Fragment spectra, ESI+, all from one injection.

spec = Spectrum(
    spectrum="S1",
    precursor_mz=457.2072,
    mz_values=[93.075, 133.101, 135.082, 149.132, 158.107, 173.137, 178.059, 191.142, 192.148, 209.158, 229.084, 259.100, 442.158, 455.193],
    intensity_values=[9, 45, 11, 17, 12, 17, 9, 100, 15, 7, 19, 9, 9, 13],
    assignment=["", "C10H13+", "", "C11H17+", "", "", "", "C13H19O+", "", "", "C14H13O3+", "C8H19O9+", "", ""]
)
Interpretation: Tentative composition C22H33O10+. Elutes at 3.4 min.

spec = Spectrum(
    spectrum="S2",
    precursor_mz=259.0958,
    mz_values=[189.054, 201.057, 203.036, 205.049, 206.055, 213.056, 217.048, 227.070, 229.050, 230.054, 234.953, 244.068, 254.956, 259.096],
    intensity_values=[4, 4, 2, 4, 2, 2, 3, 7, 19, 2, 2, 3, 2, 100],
    assignment=["C11H9O3+ (loss of C4H6O)", "", "", "C11H9O4+ (loss of C4H6)", "", "C13H9O3+ (loss of C2H6O)", "C12H9O4+ (loss of C3H6)", "C14H11O3+ (loss of CH4O)", "C13H9O4+ (loss of C2H6)", "", "", "", "", "C15H15O4+ (precursor)"]
)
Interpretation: Ion formula C15H15O4+; adduct and structure open. This scan alone may not settle the call. Elutes at 4.0 min.

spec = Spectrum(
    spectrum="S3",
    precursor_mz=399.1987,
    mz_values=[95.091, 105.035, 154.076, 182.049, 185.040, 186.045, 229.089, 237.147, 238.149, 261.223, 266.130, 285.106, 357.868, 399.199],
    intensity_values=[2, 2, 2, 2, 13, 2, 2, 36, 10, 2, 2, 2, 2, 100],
    assignment=["", "", "", "", "C6H10NaO5+", "", "", "", "", "", "", "", "", "C18H32NaO8+ (precursor)"]
)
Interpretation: Tentative composition C18H32NaO8+. Elutes at 3.4 min.

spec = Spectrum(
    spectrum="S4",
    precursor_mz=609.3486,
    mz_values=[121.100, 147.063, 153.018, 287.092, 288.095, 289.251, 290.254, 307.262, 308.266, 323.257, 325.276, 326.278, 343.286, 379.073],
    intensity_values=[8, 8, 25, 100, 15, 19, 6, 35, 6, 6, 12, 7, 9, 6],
    assignment=["C9H13+", "", "C7H5O4+", "C16H15O5+", "", "C20H33O+", "", "C20H35O2+", "", "C20H35O3+", "C20H37O3+", "", "C20H39O4+", ""]
)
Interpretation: Tentative composition C29H53O13+. This ion alone may not settle the call. Elutes at 3.6 min.

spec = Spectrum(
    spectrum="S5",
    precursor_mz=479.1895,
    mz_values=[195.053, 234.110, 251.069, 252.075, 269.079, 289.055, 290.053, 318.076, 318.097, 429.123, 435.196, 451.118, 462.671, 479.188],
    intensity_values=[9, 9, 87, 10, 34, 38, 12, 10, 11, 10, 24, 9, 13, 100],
    assignment=["", "", "", "", "C14H14NaO4+", "", "", "", "", "", "C21H32NaO8+ (loss of CO2)", "", "", "C22H32NaO10+ (precursor)"]
)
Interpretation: Tentative composition C22H32NaO10+. This ion alone may not settle the call. Elutes at 3.4 min.

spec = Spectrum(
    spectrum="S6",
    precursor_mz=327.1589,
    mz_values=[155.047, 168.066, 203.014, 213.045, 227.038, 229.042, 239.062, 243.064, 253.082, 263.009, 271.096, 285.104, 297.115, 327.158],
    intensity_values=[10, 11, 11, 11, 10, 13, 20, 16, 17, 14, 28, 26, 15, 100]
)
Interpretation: Tentative composition C20H23O4+. Elutes at 3.9 min.

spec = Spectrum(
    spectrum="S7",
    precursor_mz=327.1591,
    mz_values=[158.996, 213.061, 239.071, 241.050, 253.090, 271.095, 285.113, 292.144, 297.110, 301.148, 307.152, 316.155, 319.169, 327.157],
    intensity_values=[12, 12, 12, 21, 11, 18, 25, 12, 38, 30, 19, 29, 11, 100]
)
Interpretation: Ion C20H23O4+, likely [M+H]+ of C20H22O4; structure open. Elutes at 3.4 min.

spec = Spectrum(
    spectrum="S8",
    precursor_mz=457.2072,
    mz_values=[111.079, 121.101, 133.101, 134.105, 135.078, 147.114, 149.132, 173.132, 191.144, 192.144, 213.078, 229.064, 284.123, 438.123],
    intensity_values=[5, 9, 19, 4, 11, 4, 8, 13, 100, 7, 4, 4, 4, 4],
    assignment=["C7H11O+", "C9H13+", "C10H13+", "", "", "", "C11H17+", "C13H17+", "C13H19O+", "", "", "", "", ""]
)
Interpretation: Tentative composition C22H33O10+. Elutes at 3.4 min.

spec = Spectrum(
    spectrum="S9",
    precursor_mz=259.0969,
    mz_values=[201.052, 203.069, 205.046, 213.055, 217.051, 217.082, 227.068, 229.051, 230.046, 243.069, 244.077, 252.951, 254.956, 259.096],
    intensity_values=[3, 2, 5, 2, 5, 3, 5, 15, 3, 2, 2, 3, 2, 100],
    assignment=["", "C12H11O3+ (loss of C3H4O)", "", "C13H9O3+ (loss of C2H6O)", "C12H9O4+ (loss of C3H6)", "", "C14H11O3+ (loss of CH4O)", "C13H9O4+ (loss of C2H6)", "", "", "", "", "", "C15H15O4+ (precursor)"]
)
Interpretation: Ion formula C15H15O4+; adduct and structure open. This scan alone may not settle the call. Elutes at 3.4 min.

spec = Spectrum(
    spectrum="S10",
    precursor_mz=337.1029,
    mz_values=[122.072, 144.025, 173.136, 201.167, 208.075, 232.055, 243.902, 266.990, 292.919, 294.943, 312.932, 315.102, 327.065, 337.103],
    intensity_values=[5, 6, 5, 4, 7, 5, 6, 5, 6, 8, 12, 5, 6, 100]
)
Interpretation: Tentative composition C18H18NaO5+. This scan alone may not settle the call. Elutes at 3.8 min.

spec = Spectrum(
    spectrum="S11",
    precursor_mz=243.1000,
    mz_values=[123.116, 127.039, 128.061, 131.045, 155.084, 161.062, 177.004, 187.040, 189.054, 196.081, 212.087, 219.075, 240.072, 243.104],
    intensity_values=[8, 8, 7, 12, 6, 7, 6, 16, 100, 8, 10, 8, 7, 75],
    assignment=["", "C6H7O3+", "", "", "", "", "", "C11H7O3+ (loss of C4H8)", "C11H9O3+ (loss of C4H6)", "", "", "", "", "C15H15O3+ (precursor)"]
)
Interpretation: Tentative composition C15H15O3+. Elutes at 3.3 min.

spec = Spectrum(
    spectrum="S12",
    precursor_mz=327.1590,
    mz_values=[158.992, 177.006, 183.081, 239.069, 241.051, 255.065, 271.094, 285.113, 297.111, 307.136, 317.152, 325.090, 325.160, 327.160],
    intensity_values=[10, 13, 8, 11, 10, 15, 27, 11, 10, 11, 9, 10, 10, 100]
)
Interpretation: Tentative composition C20H23O4+. Elutes at 3.5 min.

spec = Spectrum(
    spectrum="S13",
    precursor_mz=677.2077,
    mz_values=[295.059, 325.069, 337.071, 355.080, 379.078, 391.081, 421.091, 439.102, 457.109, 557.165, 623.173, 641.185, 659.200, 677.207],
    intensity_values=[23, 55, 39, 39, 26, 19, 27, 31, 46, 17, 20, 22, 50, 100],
    assignment=["C17H11O5+", "C18H13O6+", "C19H13O6+", "C19H15O7+", "C21H15O7+", "C22H15O7+", "C23H17O8+", "C23H19O9+", "C23H21O10+", "C28H29O12+", "C32H31O13+ (loss of 3 H2O)", "C32H33O14+ (loss of 2 H2O)", "C32H35O15+ (loss of H2O)", "C32H37O16+ (precursor)"]
)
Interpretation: Tentative composition C32H37O16+. This scan alone may not settle the call. Elutes at 3.4 min.

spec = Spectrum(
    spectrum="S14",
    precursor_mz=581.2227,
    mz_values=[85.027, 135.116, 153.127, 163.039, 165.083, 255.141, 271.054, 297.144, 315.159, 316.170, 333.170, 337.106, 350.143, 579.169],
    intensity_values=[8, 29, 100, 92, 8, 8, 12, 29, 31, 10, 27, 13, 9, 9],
    assignment=["C4H5O2+", "C10H15+", "C10H17O+", "C9H7O3+", "", "C10H23O7+", "", "", "C19H23O4+", "", "C19H25O5+", "", "", ""]
)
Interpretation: Tentative composition C28H37O13+. Elutes at 4.1 min.

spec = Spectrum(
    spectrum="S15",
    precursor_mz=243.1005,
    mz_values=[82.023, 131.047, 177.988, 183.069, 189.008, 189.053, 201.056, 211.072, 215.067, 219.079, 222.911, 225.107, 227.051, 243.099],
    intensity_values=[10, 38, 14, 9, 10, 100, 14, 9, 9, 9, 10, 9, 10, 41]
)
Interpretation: Tentative composition C15H15O3+. Some main peaks are unassigned, so the spectrum may be mixed. Elutes at 4.0 min.

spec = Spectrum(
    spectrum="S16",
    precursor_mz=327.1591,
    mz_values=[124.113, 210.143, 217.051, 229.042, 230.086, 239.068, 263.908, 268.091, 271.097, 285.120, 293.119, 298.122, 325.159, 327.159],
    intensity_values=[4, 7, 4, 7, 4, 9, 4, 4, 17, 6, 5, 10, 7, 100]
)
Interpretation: Tentative composition C20H23O4+. Elutes at 3.8 min.

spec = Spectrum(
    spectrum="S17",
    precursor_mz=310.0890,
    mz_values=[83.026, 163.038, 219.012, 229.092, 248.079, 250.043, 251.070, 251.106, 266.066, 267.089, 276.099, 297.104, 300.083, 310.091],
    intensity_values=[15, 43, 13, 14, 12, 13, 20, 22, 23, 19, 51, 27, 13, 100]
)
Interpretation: Neutral losses: H2S to 276.099. Elutes at 4.1 min.

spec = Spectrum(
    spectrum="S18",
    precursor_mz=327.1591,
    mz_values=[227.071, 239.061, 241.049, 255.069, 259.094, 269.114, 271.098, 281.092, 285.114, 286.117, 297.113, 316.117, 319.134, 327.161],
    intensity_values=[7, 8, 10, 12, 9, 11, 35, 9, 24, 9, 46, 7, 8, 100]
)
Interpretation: Ion C20H23O4+, likely [M+H]+ of C20H22O4; structure open. Elutes at 4.2 min.

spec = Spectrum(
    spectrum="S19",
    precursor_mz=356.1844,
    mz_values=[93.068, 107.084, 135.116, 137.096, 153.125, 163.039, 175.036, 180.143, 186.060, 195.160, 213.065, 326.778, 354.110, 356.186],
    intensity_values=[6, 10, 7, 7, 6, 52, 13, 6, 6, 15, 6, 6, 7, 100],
    assignment=["", "", "C10H15+", "C9H13O+", "", "C9H7O3+", "", "", "", "", "", "", "", "C21H26NO4+ (precursor)"]
)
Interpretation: Tentative composition C21H26NO4+. This scan alone may not settle the call. Elutes at 3.9 min.

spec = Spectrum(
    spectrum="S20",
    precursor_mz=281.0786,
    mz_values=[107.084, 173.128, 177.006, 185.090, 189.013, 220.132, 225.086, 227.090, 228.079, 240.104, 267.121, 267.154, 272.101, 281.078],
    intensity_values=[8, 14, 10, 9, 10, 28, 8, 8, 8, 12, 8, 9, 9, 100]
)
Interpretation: Ion formula C15H14NaO4+; adduct and structure open. This ion alone may not settle the call. Elutes at 3.3 min.

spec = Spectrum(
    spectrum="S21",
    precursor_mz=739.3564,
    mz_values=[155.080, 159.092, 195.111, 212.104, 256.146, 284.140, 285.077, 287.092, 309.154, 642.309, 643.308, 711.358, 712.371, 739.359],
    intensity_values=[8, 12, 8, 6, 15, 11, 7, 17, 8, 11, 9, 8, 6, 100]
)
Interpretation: Neutral losses: CO to 711.358. Elutes at 3.9 min.

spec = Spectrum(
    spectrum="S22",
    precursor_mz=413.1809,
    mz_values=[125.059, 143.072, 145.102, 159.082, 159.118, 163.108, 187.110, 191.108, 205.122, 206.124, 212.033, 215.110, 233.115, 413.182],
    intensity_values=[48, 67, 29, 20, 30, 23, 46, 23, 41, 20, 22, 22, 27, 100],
    assignment=["C7H9O2+", "C7H11O3+", "C11H13+", "", "C12H15+", "", "C13H15O+", "C12H15O2+", "C13H17O2+", "", "", "", "C14H17O3+", ""]
)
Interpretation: Tentative composition C20H29O9+. Elutes at 3.5 min.

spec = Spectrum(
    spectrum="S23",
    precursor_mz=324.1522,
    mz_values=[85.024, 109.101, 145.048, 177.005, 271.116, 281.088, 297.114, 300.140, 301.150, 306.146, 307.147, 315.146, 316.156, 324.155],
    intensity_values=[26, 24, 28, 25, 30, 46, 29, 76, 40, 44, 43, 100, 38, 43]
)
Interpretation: Small ions: 109.101 C8H13+. Elutes at 3.5 min.

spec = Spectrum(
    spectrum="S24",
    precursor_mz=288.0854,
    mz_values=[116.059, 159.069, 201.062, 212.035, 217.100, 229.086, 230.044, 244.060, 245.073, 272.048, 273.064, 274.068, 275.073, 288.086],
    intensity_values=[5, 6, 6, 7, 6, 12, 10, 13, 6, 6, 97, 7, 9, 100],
    assignment=["", "", "", "", "", "C14H13O3+ (loss of CHNO2)", "C12H8NO4+ (loss of C3H6O)", "C13H10NO4+ (loss of C2H4O)", "", "", "", "", "", "C15H14NO5+ (precursor)"]
)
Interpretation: Ion C15H14NO5+, likely [M+H]+ of C15H13NO5; structure open. This scan alone may not settle the call. Elutes at 4.2 min.

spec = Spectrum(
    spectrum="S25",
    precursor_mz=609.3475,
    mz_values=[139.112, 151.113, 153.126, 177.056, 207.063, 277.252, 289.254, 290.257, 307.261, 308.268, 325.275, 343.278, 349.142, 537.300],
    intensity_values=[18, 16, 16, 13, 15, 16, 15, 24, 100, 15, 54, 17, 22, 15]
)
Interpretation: Small ions: 151.113 C10H15O+. Elutes at 3.5 min.

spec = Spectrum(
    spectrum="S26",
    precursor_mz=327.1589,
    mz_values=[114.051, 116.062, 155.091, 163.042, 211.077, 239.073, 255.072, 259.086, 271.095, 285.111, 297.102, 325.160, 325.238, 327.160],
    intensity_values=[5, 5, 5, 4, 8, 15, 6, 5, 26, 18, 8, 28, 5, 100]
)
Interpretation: Tentative composition C20H23O4+. Elutes at 3.8 min.

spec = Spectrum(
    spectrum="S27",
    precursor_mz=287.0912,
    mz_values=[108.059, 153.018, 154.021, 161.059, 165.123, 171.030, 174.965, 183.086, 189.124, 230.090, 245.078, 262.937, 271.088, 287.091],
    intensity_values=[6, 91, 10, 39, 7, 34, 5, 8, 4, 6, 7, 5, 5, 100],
    assignment=["", "C7H5O4+", "", "C10H9O2+", "", "C7H7O5+", "", "", "", "", "C14H13O4+ (loss of C2H2O)", "", "", "C16H15O5+ (precursor)"]
)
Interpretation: [M+H]+ of C16H14O5; best candidate, uncertain: isosakuranetin, COc1ccc(C2CC(=O)c3c(O)cc(O)cc3O2)cc1. Elutes at 3.6 min.
Ranked candidates for C16H14O5 [M+H]+: 56% isosakuranetin, COc1ccc(C2CC(=O)c3c(O)cc(O)cc3O2)cc1 | 4% Cc1ccc(C=CC(=O)c2c(O)cc(O)cc2O)cc1O | 3% COc1cccc(C2CC(=O)c3c(O)cc(O)cc3O2)c1 | 37% none of these

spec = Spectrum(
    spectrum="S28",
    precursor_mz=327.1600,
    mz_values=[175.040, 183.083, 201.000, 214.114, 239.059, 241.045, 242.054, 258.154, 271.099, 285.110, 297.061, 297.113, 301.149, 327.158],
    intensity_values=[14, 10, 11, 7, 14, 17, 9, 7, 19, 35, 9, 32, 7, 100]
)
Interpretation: Tentative composition C20H23O4+. Elutes at 3.5 min.

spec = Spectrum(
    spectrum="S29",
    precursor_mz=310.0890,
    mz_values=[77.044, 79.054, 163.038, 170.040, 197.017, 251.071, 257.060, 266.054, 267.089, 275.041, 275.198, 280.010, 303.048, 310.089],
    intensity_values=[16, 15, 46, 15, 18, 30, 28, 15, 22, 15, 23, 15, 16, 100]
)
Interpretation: Small ions: 79.054 C6H7+. Elutes at 4.1 min.

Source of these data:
Organism: Citrus sinensis
Mass spectrometer: maXis 4G
Preparation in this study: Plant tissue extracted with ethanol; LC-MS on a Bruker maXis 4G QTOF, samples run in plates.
Sample: strain: Ruby Red; health: Survivor; material: Leaf; genotype: rootstock: 897 (Cleo x Flying Dragon Trifoliate); hlb disease rating: 2.5
Data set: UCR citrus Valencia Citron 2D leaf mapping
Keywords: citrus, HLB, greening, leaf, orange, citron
